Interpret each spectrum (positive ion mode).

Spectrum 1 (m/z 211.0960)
149.060   100 [C9H9O2+]
105.028   33
160.992   14
111.110   9
150.078   9
149.023   9 [C8H5O3+]
95.033   8 [C2H7O4+]
143.986   8
163.080   8
150.050   7
106.025   7
109.064   6 [C7H9O+]
195.120   6
151.075   5 [C9H11O2+]
141.122   5
209.079   3
175.129   2
Result: Best ion formula, uncertain: C11H15O4+. tR 0.8 min.
Chance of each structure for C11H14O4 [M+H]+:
- 0.26 2-(2-Hydroxyethoxy)ethyl benzoate, O=C(OCCOCCO)c1ccccc1
- 0.74 not listed

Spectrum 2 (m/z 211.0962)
149.058   100 [C9H9O2+]
105.034   37 [C7H5O+ benzoyl]
211.098   14 [C11H15O4+ (precursor)]
106.038   11
150.063   11
193.016   7
167.024   7
178.064   7
104.994   6
149.091   4
150.018   3
Result: Likely 2-(2-Hydroxyethoxy)ethyl benzoate, O=C(OCCOCCO)c1ccccc1 (C11H14O4, [M+H]+). tR 0.9 min.
Chance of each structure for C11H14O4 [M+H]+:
- 0.74 2-(2-Hydroxyethoxy)ethyl benzoate, O=C(OCCOCCO)c1ccccc1
- 0.26 not listed

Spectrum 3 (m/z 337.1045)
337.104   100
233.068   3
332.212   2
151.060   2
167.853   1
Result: Best ion formula, uncertain: C18H18NaO5+. Another ion of the same compound would help confirm this. tR 1.3 min.

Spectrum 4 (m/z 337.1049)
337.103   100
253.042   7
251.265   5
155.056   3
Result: Best ion formula, uncertain: C18H18NaO5+. Another ion of the same compound would help confirm this. tR 1.5 min.

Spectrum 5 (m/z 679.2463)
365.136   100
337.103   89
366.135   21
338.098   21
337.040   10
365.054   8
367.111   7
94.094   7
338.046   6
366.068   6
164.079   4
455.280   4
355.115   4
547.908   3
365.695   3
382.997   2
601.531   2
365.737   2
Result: Best ion formula, uncertain: C35H35N8O5S+. This scan alone may not settle the call. tR 1.5 min.
Chance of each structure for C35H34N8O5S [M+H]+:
- 0.17 [C-]#[N+]C(=Cc1cc2c(s1)-c1ccc(N(C)CCOC(=O)NCc3ccc(COc4nc(N)nc5nc[nH]c45)cc3)cc1C2(C)C)C(=O)OC
- 0.08 COC(=O)C(C#N)=Cc1cc2c(s1)-c1ccc(N(C)CCOC(=O)NCc3ccc(COc4nc(N)nc5nc[nH]c45)cc3)cc1C2(C)C
- 0.75 not listed

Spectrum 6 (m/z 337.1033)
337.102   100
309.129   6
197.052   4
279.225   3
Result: Best ion formula, uncertain: C18H18NaO5+. Another ion of the same compound would help confirm this. tR 1.5 min.

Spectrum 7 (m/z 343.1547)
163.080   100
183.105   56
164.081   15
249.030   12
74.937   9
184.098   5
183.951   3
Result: Ion formula C20H23O5+; adduct and structure open. This scan alone may not settle the call. Some main peaks are unassigned, so the spectrum may be mixed. tR 1.5 min.

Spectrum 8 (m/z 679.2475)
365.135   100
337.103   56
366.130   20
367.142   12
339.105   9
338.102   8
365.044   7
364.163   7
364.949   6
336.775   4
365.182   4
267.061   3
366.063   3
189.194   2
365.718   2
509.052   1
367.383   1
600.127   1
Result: Best ion formula, uncertain: C35H35N8O5S+. This scan alone may not settle the call. tR 1.5 min.
Chance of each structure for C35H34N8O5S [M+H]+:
- 0.17 [C-]#[N+]C(=Cc1cc2c(s1)-c1ccc(N(C)CCOC(=O)NCc3ccc(COc4nc(N)nc5nc[nH]c45)cc3)cc1C2(C)C)C(=O)OC
- 0.08 COC(=O)C(C#N)=Cc1cc2c(s1)-c1ccc(N(C)CCOC(=O)NCc3ccc(COc4nc(N)nc5nc[nH]c45)cc3)cc1C2(C)C
- 0.75 not listed

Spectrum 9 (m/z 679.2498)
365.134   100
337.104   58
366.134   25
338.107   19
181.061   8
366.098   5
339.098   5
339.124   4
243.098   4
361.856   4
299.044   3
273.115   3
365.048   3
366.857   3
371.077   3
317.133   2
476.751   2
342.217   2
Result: Best ion formula, uncertain: C35H35N8O5S+. This scan alone may not settle the call. tR 1.6 min.
Chance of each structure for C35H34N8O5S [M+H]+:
- 0.17 [C-]#[N+]C(=Cc1cc2c(s1)-c1ccc(N(C)CCOC(=O)NCc3ccc(COc4nc(N)nc5nc[nH]c45)cc3)cc1C2(C)C)C(=O)OC
- 0.08 COC(=O)C(C#N)=Cc1cc2c(s1)-c1ccc(N(C)CCOC(=O)NCc3ccc(COc4nc(N)nc5nc[nH]c45)cc3)cc1C2(C)C
- 0.75 not listed

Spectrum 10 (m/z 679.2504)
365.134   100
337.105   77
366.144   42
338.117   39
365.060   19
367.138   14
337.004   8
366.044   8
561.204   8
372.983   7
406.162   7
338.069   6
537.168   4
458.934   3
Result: Best ion formula, uncertain: C35H35N8O5S+. This scan alone may not settle the call. tR 1.6 min.
Chance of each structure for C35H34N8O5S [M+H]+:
- 0.19 [C-]#[N+]C(=Cc1cc2c(s1)-c1ccc(N(C)CCOC(=O)NCc3ccc(COc4nc(N)nc5nc[nH]c45)cc3)cc1C2(C)C)C(=O)OC
- 0.06 COC(=O)C(C#N)=Cc1cc2c(s1)-c1ccc(N(C)CCOC(=O)NCc3ccc(COc4nc(N)nc5nc[nH]c45)cc3)cc1C2(C)C
- 0.75 not listed

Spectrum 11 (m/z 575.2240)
337.107   100
365.132   84 [C20H22NaO5+]
261.108   45 [C13H18NaO4+]
366.135   24
261.083   22
337.041   21
367.138   21
262.113   16
338.105   16
233.059   15
415.134   12 [C20H24NaO8+]
283.030   12
163.087   11
533.270   11
163.061   7 [C6H11O5+]
419.121   7
365.428   4
Result: Ion C31H36NaO9+, likely [M+Na]+ of C31H36O9; structure open. tR 1.6 min.

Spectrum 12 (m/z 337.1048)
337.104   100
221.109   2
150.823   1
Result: Best ion formula, uncertain: C20H17O5+. This scan alone may not settle the call. tR 1.6 min.

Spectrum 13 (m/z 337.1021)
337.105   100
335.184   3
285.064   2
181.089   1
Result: Best ion formula, uncertain: C20H17O5+. This scan alone may not settle the call. tR 1.6 min.

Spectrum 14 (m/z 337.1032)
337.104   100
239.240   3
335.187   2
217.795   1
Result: Best ion formula, uncertain: C18H18NaO5+. Another ion of the same compound would help confirm this. tR 1.7 min.

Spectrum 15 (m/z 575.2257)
365.133   100 [C20H22NaO5+]
337.096   65 [C16H17O8+]
261.115   36 [C15H17O4+]
366.124   25
338.082   19
337.056   19
306.212   15
233.074   15
336.980   14
389.052   13
261.071   12
435.079   12
338.116   12
262.108   9
369.772   7
338.053   6
235.853   5
483.057   4
Result: Ion C31H36NaO9+, likely [M+Na]+ of C31H36O9; structure open. This scan alone may not settle the call. tR 1.7 min.

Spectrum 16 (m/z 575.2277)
365.134   100 [C20H22NaO5+]
337.114   89
261.107   47 [C13H18NaO4+]
366.122   40
338.104   19
289.993   14
149.072   13
337.044   13
365.068   12 [C20H13O7+]
435.084   12
267.099   11 [C15H16NaO3+]
170.093   11
263.064   10
442.286   10
233.088   10
339.109   8
365.213   7
257.755   6
Result: Ion C31H36NaO9+, likely [M+Na]+ of C31H36O9; structure open. This scan alone may not settle the call. tR 1.7 min.

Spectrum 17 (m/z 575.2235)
365.138   100
337.099   52
261.107   39 [C13H18NaO4+]
366.143   25
338.108   23
366.121   22
389.096   13 [C21H18NaO6+]
365.081   12 [C15H18NaO9+]
259.083   12 [C11H15O7+]
338.067   10
527.389   10
252.030   10
367.201   9 [C25H28NaO+]
285.079   9
233.087   9
481.337   8
381.049   7
336.993   6
Result: Ion C31H36NaO9+, likely [M+Na]+ of C31H36O9; structure open. tR 1.8 min.

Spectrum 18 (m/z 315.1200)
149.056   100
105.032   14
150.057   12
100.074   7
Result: Ion formula C18H19O5+; adduct and structure open. This scan alone may not settle the call. Some main peaks are unassigned, so the spectrum may be mixed. tR 1.8 min.

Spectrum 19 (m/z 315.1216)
149.059   100 [C9H9O2+]
150.066   14
105.033   11 [C7H5O+ benzoyl]
149.025   10 [C8H5O3+]
263.116   6
148.992   6
149.095   2
Result: Likely Diethylene glycol dibenzoate, O=C(OCCOCCOC(=O)c1ccccc1)c1ccccc1 (C18H18O5, [M+H]+). tR 1.9 min.
Chance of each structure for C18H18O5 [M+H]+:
- 0.83 Diethylene glycol dibenzoate, O=C(OCCOCCOC(=O)c1ccccc1)c1ccccc1
- 0.17 not listed

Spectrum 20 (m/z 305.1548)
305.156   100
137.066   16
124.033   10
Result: Best ion formula, uncertain: C12H26NaO7+. Another ion of the same compound would help confirm this. tR 2.0 min.

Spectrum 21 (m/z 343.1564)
163.074   100 [C10H11O2+]
105.034   28 [C7H5O+ benzoyl]
106.042   22
164.083   17
164.066   12
Result: Likely Di(propylene glycol) dibenzoate, CC(COCC(C)OC(=O)c1ccccc1)OC(=O)c1ccccc1 (C20H22O5, [M+H]+). tR 2.2 min.
Chance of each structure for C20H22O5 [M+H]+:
- 0.83 Di(propylene glycol) dibenzoate, CC(COCC(C)OC(=O)c1ccccc1)OC(=O)c1ccccc1
- 0.17 not listed

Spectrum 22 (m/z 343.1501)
163.075   100 [C10H11O2+]
164.079   25
323.143   11
105.035   11 [C7H5O+ benzoyl]
277.079   10
165.088   10
105.021   9
182.983   8
238.070   8
274.059   6
319.046   4
Result: Likely Di(propylene glycol) dibenzoate, CC(COCC(C)OC(=O)c1ccccc1)OC(=O)c1ccccc1 (C20H22O5, [M+H]+). This scan alone may not settle the call. tR 2.2 min.
Chance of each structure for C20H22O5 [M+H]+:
- 0.70 Di(propylene glycol) dibenzoate, CC(COCC(C)OC(=O)c1ccccc1)OC(=O)c1ccccc1
- 0.04 2-(2-benzoyloxypropoxy)propyl benzoate, CC(COC(=O)c1ccccc1)OCC(C)OC(=O)c1ccccc1
- 0.26 not listed

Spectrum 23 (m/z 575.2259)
365.135   100
337.101   46 [C18H18NaO5+]
366.142   23
338.112   17
243.108   15 [C8H19O8+]
233.072   13
261.110   13
338.071   12
337.051   11 [C13H14NaO9+]
262.119   11
367.129   9 [C23H20NaO3+]
337.022   9
185.080   9
374.205   8
235.065   7
258.868   7
366.103   7
304.130   6
Result: Ion C31H36NaO9+, likely [M+Na]+ of C31H36O9; structure open. This scan alone may not settle the call. tR 2.3 min.

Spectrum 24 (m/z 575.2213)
365.133   100 [C20H22NaO5+]
337.104   68
261.110   45
366.126   25
572.142   12
262.112   12
260.037   11
233.076   10 [C11H14NaO4+]
233.062   9
367.134   8
261.054   8
338.149   7
457.051   7
238.009   7
365.030   6
259.096   6
263.071   6
338.094   6
Result: Ion C31H36NaO9+, likely [M+Na]+ of C31H36O9; structure open. This scan alone may not settle the call. tR 2.3 min.

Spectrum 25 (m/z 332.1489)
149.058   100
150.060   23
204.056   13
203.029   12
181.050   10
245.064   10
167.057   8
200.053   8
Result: Best ion formula, uncertain: C18H22NO5+. This scan alone may not settle the call. Some main peaks are unassigned, so the spectrum may be mixed. tR 2.3 min.

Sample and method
Organism or sample type: Homo sapiens
MS platform: maXis
Preparation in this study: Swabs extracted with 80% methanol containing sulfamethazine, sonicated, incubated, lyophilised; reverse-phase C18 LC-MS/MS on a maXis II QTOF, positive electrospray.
Clinical group: deceased
Extract: 80% methanol
Material: skin swab
Method: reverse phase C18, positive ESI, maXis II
Treatment: decomposition of donor body outdoors
Study: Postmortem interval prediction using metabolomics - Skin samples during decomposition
